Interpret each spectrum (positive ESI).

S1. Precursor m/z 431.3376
98.9850/403
133.0845/242
134.0937/274
165.0775/443
171.0126/202
194.9990/193
199.9884/282
311.2945/9999 = C20H39O2+ loss of C4H8O4
312.2986/2298
313.3012/306
337.3292/218
415.2589/355
429.2796/1330
429.7923/242
Result: Tentatively 2-[2-(2-octadecanoyloxyethoxy)ethoxy]acetic acid, CCCCCCCCCCCCCCCCCC(=O)OCCOCCOCC(=O)O or a related isomer (C24H46O6, [M+H]+). (p = 0.60). RT = 8.0 min.
Ranked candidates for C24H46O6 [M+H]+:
2-[2-(2-octadecanoyloxyethoxy)ethoxy]acetic acid, CCCCCCCCCCCCCCCCCC(=O)OCCOCCOCC(=O)O: 0.60
Sorbitan stearate, CCCCCCCCCCCCCCCCCC(=O)OCC(O)C1OCC(O)C1O: 0.13
something else: 0.27

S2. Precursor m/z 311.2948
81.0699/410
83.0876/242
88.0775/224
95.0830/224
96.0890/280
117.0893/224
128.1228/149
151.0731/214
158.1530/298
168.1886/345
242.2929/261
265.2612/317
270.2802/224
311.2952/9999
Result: C20H39O2+; most likely C20H38O2 as [M+H]+. No structure assigned. RT = 8.0 min

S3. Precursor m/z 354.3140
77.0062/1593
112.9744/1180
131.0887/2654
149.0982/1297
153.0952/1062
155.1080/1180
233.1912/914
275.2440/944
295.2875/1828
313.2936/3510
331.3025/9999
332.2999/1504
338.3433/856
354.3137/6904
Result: Formula: undetermined. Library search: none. RT = 8.1 min

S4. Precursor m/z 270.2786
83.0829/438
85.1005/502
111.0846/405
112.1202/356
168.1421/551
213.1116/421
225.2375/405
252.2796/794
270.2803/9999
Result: Best ion formula, uncertain: C17H36NO+. RT = 8.1 min

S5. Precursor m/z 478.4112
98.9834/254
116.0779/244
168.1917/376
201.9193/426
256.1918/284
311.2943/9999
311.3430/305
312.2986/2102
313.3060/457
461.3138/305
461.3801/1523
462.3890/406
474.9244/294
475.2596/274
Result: Ion formula C26H56NO6+; adduct and structure open. Much of the strong signal is not assigned to this ion. RT = 8.1 min

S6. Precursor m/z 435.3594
98.9835/9999 = H4O4P+
109.0583/334
116.9957/784
119.0843/311
163.0428/381
247.1782/369
267.1732/415
310.2899/323
311.2948/1557
313.2981/311
314.2989/369
357.1964/323
433.2970/1349
435.3592/507 = precursor
Result: Best ion formula, uncertain: C24H52O4P+. (p = 0.61). RT = 8.2 min.
Ranked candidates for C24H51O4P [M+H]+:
didodecyl hydrogen phosphate, CCCCCCCCCCCCOP(=O)(O)OCCCCCCCCCCCC: 0.49
something else: 0.51

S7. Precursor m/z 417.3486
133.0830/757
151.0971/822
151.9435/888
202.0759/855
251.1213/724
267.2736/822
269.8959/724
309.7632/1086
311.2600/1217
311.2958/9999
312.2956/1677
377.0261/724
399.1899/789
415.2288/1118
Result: Best ion formula, uncertain: C24H50O3P+. Another ion of the same compound would help confirm this. RT = 8.2 min

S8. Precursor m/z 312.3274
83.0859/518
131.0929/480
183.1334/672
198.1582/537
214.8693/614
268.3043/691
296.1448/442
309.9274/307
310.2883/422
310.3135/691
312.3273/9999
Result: Ion formula C20H42NO+; adduct and structure open. This scan alone may not settle the call. RT = 8.2 min

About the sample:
Species: Homo sapiens
MS platform: maXis impact HD
Extract: 90% ethanol-water
Method: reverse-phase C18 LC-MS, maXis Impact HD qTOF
Material: stool (fecal swab)
Data set: American Gut Phase 1 - Metabolomics
Tags: human, stool, fecal, metabolome
Repository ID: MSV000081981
